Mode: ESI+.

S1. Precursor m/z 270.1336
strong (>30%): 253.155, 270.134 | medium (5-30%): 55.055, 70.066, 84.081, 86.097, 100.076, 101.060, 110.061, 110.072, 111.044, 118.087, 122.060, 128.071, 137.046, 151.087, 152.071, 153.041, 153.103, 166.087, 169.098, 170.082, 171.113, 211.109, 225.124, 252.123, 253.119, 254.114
Tentative composition C13H20NO5+. This ion alone may not settle the call. (p = 0.85). It comes off at 25 s.
Annotated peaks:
m/z 270.134 C13H20NO5+ (precursor)
m/z 252.123 C13H18NO4+
m/z 170.082 C8H12NO3+
m/z 166.087 C9H12NO2+
m/z 152.071 C8H10NO2+
m/z 128.071 C6H10NO2+
m/z 122.060 C7H8NO+
m/z 118.087 C5H12NO2+
m/z 111.044 C6H7O2+
m/z 110.061 C6H8NO+
m/z 101.060 C5H9O2+
m/z 100.076 C5H10NO+
m/z 86.097 C5H12N+
m/z 84.081 C5H10N+
m/z 70.066 C4H8N+
m/z 55.055 C4H7+

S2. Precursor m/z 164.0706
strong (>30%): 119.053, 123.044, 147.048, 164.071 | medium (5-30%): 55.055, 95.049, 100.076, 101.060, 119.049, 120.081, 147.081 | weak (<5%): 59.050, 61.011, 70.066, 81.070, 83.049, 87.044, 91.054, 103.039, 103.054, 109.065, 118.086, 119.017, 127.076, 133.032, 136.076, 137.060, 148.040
Ion formula C9H10NO2+; adduct and structure open. Possibly formed in the source. It comes off at 27 s.

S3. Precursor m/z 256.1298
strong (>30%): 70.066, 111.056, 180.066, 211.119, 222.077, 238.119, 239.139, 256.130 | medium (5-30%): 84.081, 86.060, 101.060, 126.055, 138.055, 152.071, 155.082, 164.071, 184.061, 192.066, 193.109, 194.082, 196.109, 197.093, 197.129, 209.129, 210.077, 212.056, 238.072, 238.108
Tentative composition C11H18N3O4+. (p = 0.80). It comes off at 27 s.
Annotated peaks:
m/z 256.130 C11H18N3O4+ (precursor)
m/z 238.119 C11H16N3O3+
m/z 210.077 C10H12NO4+
m/z 197.129 C10H17N2O2+
m/z 197.093 C9H13N2O3+
m/z 196.109 C9H14N3O2+
m/z 194.082 C10H12NO3+
m/z 192.066 C10H10NO3+
m/z 184.061 C8H10NO4+
m/z 180.066 C9H10NO3+
m/z 164.071 C9H10NO2+
m/z 155.082 C7H11N2O2+
m/z 152.071 C8H10NO2+
m/z 138.055 C7H8NO2+
m/z 126.055 C6H8NO2+
m/z 111.056 C5H7N2O+
m/z 101.060 C5H9O2+
m/z 86.060 C4H8NO+
m/z 84.081 C5H10N+
m/z 70.066 C4H8N+

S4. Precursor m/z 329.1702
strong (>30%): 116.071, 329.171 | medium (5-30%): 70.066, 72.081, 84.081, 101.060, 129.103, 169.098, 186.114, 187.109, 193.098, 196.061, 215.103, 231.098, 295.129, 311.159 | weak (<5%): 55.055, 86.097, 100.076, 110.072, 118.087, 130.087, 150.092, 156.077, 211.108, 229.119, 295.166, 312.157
Tentative composition C15H25N2O6+. (p = 0.72). It comes off at 29 s.
Annotated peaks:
m/z 329.171 C15H25N2O6+ (precursor)
m/z 295.129 C14H19N2O5+
m/z 231.098 C9H15N2O5+
m/z 215.103 C9H15N2O4+
m/z 211.108 C10H15N2O3+
m/z 196.061 C9H10NO4+
m/z 193.098 C10H13N2O2+
m/z 187.109 C8H15N2O3+
m/z 186.114 C9H16NO3+
m/z 169.098 C8H13N2O2+
m/z 150.092 C9H12NO+
m/z 130.087 C6H12NO2+
m/z 129.103 C6H13N2O+
m/z 116.071 C5H10NO2+
m/z 101.060 C5H9O2+
m/z 100.076 C5H10NO+
m/z 86.097 C5H12N+
m/z 84.081 C5H10N+
m/z 72.081 C4H10N+
m/z 70.066 C4H8N+
m/z 55.055 C4H7+

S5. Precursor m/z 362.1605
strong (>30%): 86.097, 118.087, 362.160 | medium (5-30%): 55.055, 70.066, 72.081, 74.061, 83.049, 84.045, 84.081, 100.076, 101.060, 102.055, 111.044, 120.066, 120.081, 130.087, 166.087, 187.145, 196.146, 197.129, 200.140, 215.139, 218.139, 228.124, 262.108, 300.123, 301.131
Fragments with one fitting formula: 166.087 C9H12NO2+, 130.087 C6H12NO2+, 120.081 C8H10N+, 120.066 C4H10NO3+, 118.087 C5H12NO2+, 111.044 C6H7O2+, 102.055 C4H8NO2+, 101.060 C5H9O2+, 100.076 C5H10NO+, 86.097 C5H12N+, 84.081 C5H10N+, 84.045 C4H6NO+, 83.049 C5H7O+, 74.061 C3H8NO+, 72.081 C4H10N+, 70.066 C4H8N+, 55.055 C4H7+. Often a marker: 120.081 (phenylalanine immonium), 86.097 (leucine or isoleucine immonium), 84.081 (lysine or pipecolate immonium); isomers are possible. It comes off at 31 s.

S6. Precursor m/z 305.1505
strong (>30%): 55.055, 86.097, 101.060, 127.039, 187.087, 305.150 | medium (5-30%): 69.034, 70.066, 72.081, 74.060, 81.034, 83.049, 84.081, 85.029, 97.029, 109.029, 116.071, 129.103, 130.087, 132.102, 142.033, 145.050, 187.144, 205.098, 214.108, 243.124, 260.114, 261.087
Candidate ion formulas, none certain: C16H21N2O4+ 0.81. If right, neutral C16H20N2O4, [M+H]+. Assuming C16H21N2O4+: peaks explained: 261.087 C13H13N2O4+, 214.108 C10H16NO4+, 205.098 C11H13N2O2+, 187.087 C11H11N2O+, 145.050 C6H9O4+, 132.102 C6H14NO2+, 130.087 C6H12NO2+, 129.103 C6H13N2O+, 127.039 C6H7O3+, 116.071 C5H10NO2+, 109.029 C6H5O2+, 101.060 C5H9O2+, 97.029 C5H5O2+, 86.097 C5H12N+, 85.029 C4H5O2+, 84.081 C5H10N+, 83.049 C5H7O+, 81.034 C5H5O+, 74.060 C3H8NO+, 72.081 C4H10N+, 70.066 C4H8N+, 69.034 C4H5O+, 55.055 C4H7+. It comes off at 39 s.

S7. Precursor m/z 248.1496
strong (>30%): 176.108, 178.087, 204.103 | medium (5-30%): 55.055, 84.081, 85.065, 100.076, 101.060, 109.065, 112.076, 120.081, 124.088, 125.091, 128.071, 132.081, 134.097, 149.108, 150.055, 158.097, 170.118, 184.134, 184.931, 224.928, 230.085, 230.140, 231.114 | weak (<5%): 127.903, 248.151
Tentative composition C11H22NO5+. (p = 0.81). It comes off at 69 s.
Annotated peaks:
m/z 248.151 C11H22NO5+ (precursor)
m/z 230.140 C11H20NO4+
m/z 184.134 C10H18NO2+
m/z 178.087 C10H12NO2+
m/z 176.108 C11H14NO+
m/z 170.118 C9H16NO2+
m/z 158.097 C11H12N+
m/z 150.055 C8H8NO2+
m/z 134.097 C9H12N+
m/z 132.081 C9H10N+
m/z 128.071 C6H10NO2+
m/z 120.081 C8H10N+
m/z 112.076 C6H10NO+
m/z 109.065 C7H9O+
m/z 101.060 C5H9O2+
m/z 100.076 C5H10NO+
m/z 85.065 C5H9O+
m/z 84.081 C5H10N+
m/z 55.055 C4H7+

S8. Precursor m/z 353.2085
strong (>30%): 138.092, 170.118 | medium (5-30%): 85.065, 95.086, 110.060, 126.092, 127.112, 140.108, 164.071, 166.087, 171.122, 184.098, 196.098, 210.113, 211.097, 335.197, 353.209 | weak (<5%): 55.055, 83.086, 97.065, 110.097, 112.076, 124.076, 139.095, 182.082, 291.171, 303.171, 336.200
Tentative composition C18H29N2O5+. A better scan would help confirm this. (p = 0.80). It comes off at 184 s.
Annotated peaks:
m/z 353.209 C18H29N2O5+ (precursor)
m/z 335.197 C18H27N2O4+
m/z 211.097 C11H15O4+
m/z 210.113 C11H16NO3+
m/z 196.098 C10H14NO3+
m/z 184.098 C9H14NO3+
m/z 182.082 C9H12NO3+
m/z 170.118 C9H16NO2+
m/z 166.087 C9H12NO2+
m/z 164.071 C9H10NO2+
m/z 140.108 C8H14NO+
m/z 138.092 C8H12NO+
m/z 127.112 C8H15O+
m/z 126.092 C7H12NO+
m/z 110.097 C7H12N+
m/z 110.060 C6H8NO+
m/z 95.086 C7H11+
m/z 85.065 C5H9O+

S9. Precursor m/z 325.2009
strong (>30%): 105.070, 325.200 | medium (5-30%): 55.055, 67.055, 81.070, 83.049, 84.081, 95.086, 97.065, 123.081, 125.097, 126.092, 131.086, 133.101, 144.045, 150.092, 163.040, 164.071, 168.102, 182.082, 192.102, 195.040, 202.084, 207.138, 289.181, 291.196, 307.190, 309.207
Fragments with one fitting formula: 150.092 C9H12NO+, 133.101 C10H13+, 131.086 C10H11+, 126.092 C7H12NO+, 125.097 C8H13O+, 123.081 C8H11O+, 105.070 C8H9+, 97.065 C6H9O+, 95.086 C7H11+, 84.081 C5H10N+, 83.049 C5H7O+, 81.070 C6H9+, 67.055 C5H7+, 55.055 C4H7+. It comes off at 207 s.

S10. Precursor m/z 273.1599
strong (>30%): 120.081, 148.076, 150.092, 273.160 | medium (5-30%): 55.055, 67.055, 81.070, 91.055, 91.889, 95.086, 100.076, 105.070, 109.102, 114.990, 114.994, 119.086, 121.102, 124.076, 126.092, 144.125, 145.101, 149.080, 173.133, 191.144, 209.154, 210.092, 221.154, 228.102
Candidate ion formulas, none certain: C16H21N2O2+ 0.29. Neutral losses: C2H7N to 228.102. Fragments with one fitting formula: 173.133 C13H17+, 150.092 C9H12NO+, 145.101 C11H13+, 144.125 C5H14N5+, 126.092 C7H12NO+, 124.076 C7H10NO+, 121.102 C9H13+, 120.081 C8H10N+, 119.086 C9H11+, 109.102 C8H13+, 105.070 C8H9+, 100.076 C5H10NO+, 95.086 C7H11+, 91.055 C7H7+, 81.070 C6H9+, 67.055 C5H7+, 55.055 C4H7+. Often a marker: 120.081 (phenylalanine immonium); isomers are possible. It comes off at 214 s.

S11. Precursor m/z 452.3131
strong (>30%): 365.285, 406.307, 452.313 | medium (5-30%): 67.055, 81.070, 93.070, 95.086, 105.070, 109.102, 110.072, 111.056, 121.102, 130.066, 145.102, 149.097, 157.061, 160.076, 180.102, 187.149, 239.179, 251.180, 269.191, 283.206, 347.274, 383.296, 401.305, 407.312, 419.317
Tentative composition C24H42N3O5+. This spectrum alone may not be enough to confirm it. (p = 0.58). It comes off at 233 s.
Annotated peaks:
m/z 452.313 C24H42N3O5+ (precursor)
m/z 406.307 C23H40N3O3+
m/z 239.179 C18H23+
m/z 187.149 C14H19+
m/z 180.102 C10H14NO2+
m/z 160.076 C10H10NO+
m/z 157.061 C6H9N2O3+
m/z 149.097 C10H13O+
m/z 145.102 C11H13+
m/z 130.066 C9H8N+
m/z 121.102 C9H13+
m/z 111.056 C5H7N2O+
m/z 110.072 C5H8N3+
m/z 109.102 C8H13+
m/z 105.070 C8H9+
m/z 95.086 C7H11+
m/z 93.070 C7H9+
m/z 81.070 C6H9+
m/z 67.055 C5H7+

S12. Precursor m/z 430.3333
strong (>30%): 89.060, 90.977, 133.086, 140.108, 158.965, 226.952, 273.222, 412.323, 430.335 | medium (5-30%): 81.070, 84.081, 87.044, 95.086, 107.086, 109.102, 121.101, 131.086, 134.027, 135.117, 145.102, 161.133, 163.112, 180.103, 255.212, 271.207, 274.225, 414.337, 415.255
C27H44NO3+; most likely C27H43NO3 as [M+H]+. No structure assigned. (p = 0.90). It comes off at 237 s.
Annotated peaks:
m/z 430.335 C27H44NO3+ (precursor)
m/z 412.323 C27H42NO2+
m/z 273.222 C19H29O+
m/z 271.207 C19H27O+
m/z 255.212 C19H27+
m/z 180.103 C10H14NO2+
m/z 163.112 C11H15O+
m/z 161.133 C12H17+
m/z 145.102 C11H13+
m/z 140.108 C8H14NO+
m/z 135.117 C10H15+
m/z 131.086 C10H11+
m/z 121.101 C9H13+
m/z 109.102 C8H13+
m/z 107.086 C8H11+
m/z 95.086 C7H11+
m/z 87.044 C4H7O2+
m/z 84.081 C5H10N+
m/z 81.070 C6H9+

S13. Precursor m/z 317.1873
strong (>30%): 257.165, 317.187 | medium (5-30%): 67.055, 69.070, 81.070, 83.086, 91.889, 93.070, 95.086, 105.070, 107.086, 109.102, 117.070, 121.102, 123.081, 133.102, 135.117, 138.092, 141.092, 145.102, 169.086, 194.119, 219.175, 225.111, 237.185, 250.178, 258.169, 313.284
C18H25N2O3+; most likely C18H24N2O3 as [M+H]+. No structure assigned. A better scan would help confirm this. (p = 0.86). It comes off at 249 s.
Annotated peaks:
m/z 317.187 C18H25N2O3+ (precursor)
m/z 257.165 C16H21N2O+
m/z 219.175 C15H23O+
m/z 194.119 C11H16NO2+
m/z 169.086 C9H13O3+
m/z 145.102 C11H13+
m/z 141.092 C8H13O2+
m/z 138.092 C8H12NO+
m/z 135.117 C10H15+
m/z 133.102 C10H13+
m/z 123.081 C8H11O+
m/z 121.102 C9H13+
m/z 117.070 C9H9+
m/z 109.102 C8H13+
m/z 107.086 C8H11+
m/z 105.070 C8H9+
m/z 95.086 C7H11+
m/z 93.070 C7H9+
m/z 83.086 C6H11+
m/z 81.070 C6H9+
m/z 69.070 C5H9+
m/z 67.055 C5H7+

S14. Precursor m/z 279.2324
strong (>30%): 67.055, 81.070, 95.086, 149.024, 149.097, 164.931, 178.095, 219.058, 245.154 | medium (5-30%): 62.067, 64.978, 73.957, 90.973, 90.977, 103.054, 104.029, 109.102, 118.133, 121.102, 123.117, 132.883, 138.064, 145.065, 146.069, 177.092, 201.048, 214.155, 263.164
Ion formula C18H31O2+; adduct and structure open. It comes off at 260 s.

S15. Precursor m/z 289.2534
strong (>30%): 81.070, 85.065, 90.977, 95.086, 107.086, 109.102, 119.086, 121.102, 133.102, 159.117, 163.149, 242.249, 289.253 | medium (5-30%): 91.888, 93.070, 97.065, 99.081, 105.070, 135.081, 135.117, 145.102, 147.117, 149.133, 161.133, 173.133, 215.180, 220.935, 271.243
Ion formula C20H33O+; adduct and structure open. (p = 1.00). It comes off at 266 s.
Annotated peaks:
m/z 289.253 C20H33O+ (precursor)
m/z 271.243 C20H31+
m/z 215.180 C16H23+
m/z 173.133 C13H17+
m/z 163.149 C12H19+
m/z 161.133 C12H17+
m/z 159.117 C12H15+
m/z 149.133 C11H17+
m/z 147.117 C11H15+
m/z 145.102 C11H13+
m/z 135.117 C10H15+
m/z 135.081 C9H11O+
m/z 133.102 C10H13+
m/z 121.102 C9H13+
m/z 119.086 C9H11+
m/z 109.102 C8H13+
m/z 107.086 C8H11+
m/z 105.070 C8H9+
m/z 99.081 C6H11O+
m/z 97.065 C6H9O+
m/z 95.086 C7H11+
m/z 93.070 C7H9+
m/z 85.065 C5H9O+
m/z 81.070 C6H9+

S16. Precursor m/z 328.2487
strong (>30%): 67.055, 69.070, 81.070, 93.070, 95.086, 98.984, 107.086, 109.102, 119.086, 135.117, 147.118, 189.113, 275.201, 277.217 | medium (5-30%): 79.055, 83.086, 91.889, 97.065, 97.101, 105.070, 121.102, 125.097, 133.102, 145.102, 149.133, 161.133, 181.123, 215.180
C18H34NO4+; most likely C18H30O4 as [M+NH4]+. No structure assigned. (p = 0.92). It comes off at 279 s.
Annotated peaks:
m/z 275.201 C18H27O2+
m/z 215.180 C16H23+
m/z 189.113 C9H17O4+
m/z 181.123 C11H17O2+
m/z 161.133 C12H17+
m/z 149.133 C11H17+
m/z 147.118 C11H15+
m/z 145.102 C11H13+
m/z 135.117 C10H15+
m/z 133.102 C10H13+
m/z 125.097 C8H13O+
m/z 121.102 C9H13+
m/z 119.086 C9H11+
m/z 109.102 C8H13+
m/z 107.086 C8H11+
m/z 105.070 C8H9+
m/z 97.101 C7H13+
m/z 97.065 C6H9O+
m/z 95.086 C7H11+
m/z 93.070 C7H9+
m/z 83.086 C6H11+
m/z 81.070 C6H9+
m/z 79.055 C6H7+
m/z 69.070 C5H9+
m/z 67.055 C5H7+

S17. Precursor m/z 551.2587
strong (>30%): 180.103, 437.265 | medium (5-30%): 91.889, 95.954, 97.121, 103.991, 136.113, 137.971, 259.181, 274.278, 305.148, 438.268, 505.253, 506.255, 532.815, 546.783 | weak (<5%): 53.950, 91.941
Neutral losses: CH2O2 to 505.253. Fragments with one fitting formula: 136.113 C9H14N+. It comes off at 298 s.

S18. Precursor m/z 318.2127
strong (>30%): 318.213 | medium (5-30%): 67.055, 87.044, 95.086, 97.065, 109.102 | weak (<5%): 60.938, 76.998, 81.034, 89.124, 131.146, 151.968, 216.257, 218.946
Tentative composition C18H30NaO3+. What was isolated is the M+1 isotope of that ion. (p = 0.60). It comes off at 332 s.

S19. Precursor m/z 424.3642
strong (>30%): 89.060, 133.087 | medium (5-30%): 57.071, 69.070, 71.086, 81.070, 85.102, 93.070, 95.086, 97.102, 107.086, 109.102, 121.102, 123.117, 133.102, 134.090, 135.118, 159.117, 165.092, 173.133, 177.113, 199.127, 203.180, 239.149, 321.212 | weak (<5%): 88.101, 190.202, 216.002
[M+NH4]+ of C22H46O6; probably Laureth-5, CCCCCCCCCCCCOCCOCCOCCOCCOCCO or a near isomer. Likely class: Organooxygen compounds. (p = 0.73). It comes off at 361 s.
Annotated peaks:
m/z 239.149 C10H23O6+
m/z 203.180 C15H23+
m/z 173.133 C13H17+
m/z 165.092 C10H13O2+
m/z 159.117 C12H15+
m/z 135.118 C10H15+
m/z 133.102 C10H13+
m/z 123.117 C9H15+
m/z 121.102 C9H13+
m/z 109.102 C8H13+
m/z 107.086 C8H11+
m/z 97.102 C7H13+
m/z 95.086 C7H11+
m/z 93.070 C7H9+
m/z 85.102 C6H13+
m/z 81.070 C6H9+
m/z 71.086 C5H11+
m/z 69.070 C5H9+
m/z 57.071 C4H9+
Candidates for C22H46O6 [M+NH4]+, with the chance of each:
Laureth-5, CCCCCCCCCCCCOCCOCCOCCOCCOCCO (0.18)
CCCCCCCCCCC(C)OCCOCCOCCOCCOCCO (0.08)
CCCCCCCCCC(CC)OCCOCCOCCOCCOCCO (0.05)
other (0.69)

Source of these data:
Sample origin: Homo sapiens
Mass spectrometer: Q Exactive
Treatment: vegan diet
Extract: methanol-water (1:1)
Material form: aqueous
Method: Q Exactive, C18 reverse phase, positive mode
Material: feces
Project: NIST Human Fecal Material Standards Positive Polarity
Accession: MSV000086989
